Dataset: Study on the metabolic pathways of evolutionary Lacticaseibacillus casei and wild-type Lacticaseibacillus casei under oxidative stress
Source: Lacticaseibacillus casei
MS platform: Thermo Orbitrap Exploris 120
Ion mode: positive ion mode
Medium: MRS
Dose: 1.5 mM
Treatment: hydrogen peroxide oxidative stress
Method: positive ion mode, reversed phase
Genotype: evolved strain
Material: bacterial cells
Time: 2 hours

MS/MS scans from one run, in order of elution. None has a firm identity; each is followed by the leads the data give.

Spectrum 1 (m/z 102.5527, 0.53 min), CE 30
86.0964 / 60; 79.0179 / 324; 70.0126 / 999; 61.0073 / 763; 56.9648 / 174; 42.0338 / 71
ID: No formula scored well. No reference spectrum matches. The spectrum may be mixed.

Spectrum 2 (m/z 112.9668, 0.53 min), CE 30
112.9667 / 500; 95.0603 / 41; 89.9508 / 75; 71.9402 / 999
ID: Likely inorganic or metal-containing ion. Estimated probability 0.80.

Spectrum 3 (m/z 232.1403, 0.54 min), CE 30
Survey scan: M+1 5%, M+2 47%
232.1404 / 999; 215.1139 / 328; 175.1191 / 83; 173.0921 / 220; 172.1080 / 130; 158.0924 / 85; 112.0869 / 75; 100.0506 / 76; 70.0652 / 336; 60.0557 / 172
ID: Losses from the precursor: NH3 to 215.1139. [M+H]+ of C8H17N5O3; a weak lead is Gly-Arg, N=C(N)NCCCC(NC(=O)CN)C(=O)O or something close to it. Class: Carboxylic acids and derivatives. Estimated probability 0.63.
Chance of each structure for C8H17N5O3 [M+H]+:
63% Gly-Arg, N=C(N)NCCCC(NC(=O)CN)C(=O)O
3% Arginylglycine, N=C(N)NCCCC(N)C(=O)NCC(=O)O
34% none of these
